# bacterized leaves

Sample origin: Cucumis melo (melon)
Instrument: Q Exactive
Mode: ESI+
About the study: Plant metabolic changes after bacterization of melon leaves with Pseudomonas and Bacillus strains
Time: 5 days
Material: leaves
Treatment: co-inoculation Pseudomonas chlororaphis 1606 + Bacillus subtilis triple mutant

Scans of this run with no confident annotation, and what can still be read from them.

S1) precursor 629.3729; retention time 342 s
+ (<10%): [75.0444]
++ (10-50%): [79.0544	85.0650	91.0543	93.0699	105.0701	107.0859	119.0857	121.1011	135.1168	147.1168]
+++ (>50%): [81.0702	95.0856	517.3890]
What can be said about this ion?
Low-mass fragments fit 147.1168 C11H15+, 135.1168 C10H15+, 121.1011 C9H13+, 119.0857 C9H11+, 107.0859 C8H11+, 105.0701 C8H9+, 95.0856 C7H11+, 93.0699 C7H9+, 91.0543 C7H7+, 85.0650 C5H9O+, 81.0702 C6H9+, 79.0544 C6H7+, 75.0444 C3H7O2+.

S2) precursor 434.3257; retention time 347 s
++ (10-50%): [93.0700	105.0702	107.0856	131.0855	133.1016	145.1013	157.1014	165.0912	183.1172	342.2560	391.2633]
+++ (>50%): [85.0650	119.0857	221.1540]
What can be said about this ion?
Low-mass fragments fit 157.1014 C12H13+, 145.1013 C11H13+, 133.1016 C10H13+, 131.0855 C10H11+, 119.0857 C9H11+, 107.0856 C8H11+, 105.0702 C8H9+, 93.0700 C7H9+, 85.0650 C5H9O+. Tentative formulas, best first: C26H44NO4+ (score 0.47, explains 95%). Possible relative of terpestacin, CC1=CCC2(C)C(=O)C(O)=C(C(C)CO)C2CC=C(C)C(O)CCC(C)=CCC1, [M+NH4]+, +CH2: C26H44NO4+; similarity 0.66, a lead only.

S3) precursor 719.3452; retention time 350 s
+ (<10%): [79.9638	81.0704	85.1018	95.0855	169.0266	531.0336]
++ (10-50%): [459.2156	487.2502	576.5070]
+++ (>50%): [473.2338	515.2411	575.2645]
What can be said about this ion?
Low-mass fragments fit 95.0855 C7H11+, 85.1018 C6H13+, 81.0704 C6H9+.

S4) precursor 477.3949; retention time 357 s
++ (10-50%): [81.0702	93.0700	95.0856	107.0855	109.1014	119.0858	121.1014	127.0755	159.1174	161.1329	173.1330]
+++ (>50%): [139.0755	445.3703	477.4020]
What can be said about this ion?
Low-mass fragments fit 173.1330 C13H17+, 161.1329 C12H17+, 159.1174 C12H15+, 127.0755 C7H11O2+, 121.1014 C9H13+, 119.0858 C9H11+, 109.1014 C8H13+, 107.0855 C8H11+, 95.0856 C7H11+, 93.0700 C7H9+, 81.0702 C6H9+.

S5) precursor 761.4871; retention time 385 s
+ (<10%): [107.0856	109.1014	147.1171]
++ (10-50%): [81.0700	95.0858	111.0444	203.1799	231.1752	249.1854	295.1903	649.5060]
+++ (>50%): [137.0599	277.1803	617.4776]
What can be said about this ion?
Low-mass fragments fit 147.1171 C11H15+, 111.0444 C6H7O2+, 109.1014 C8H13+, 107.0856 C8H11+, 95.0858 C7H11+, 81.0700 C6H9+.

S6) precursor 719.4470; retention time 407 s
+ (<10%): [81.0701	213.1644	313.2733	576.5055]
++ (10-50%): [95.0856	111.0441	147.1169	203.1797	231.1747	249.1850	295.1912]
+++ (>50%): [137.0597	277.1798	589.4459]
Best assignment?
Low-mass fragments fit 147.1169 C11H15+, 111.0441 C6H7O2+, 95.0856 C7H11+, 81.0701 C6H9+. Tentative formulas, best first: C37H64N2NaO10+ (score 0.18, explains 94%).

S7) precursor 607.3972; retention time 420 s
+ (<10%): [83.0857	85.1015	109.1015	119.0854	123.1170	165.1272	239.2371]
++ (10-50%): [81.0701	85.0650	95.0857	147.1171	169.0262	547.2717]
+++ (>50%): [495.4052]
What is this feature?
Low-mass fragments fit 147.1171 C11H15+, 123.1170 C9H15+, 95.0857 C7H11+, 85.0650 C5H9O+, 83.0857 C6H11+, 81.0701 C6H9+. Tentative formulas, best first: C36H56NaO6+ (score 0.14, explains 81%).

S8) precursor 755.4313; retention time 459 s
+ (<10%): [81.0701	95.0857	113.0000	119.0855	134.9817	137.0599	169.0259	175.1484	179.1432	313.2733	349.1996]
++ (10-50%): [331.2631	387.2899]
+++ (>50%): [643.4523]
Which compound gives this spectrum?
Low-mass fragments fit 95.0857 C7H11+, 81.0701 C6H9+.
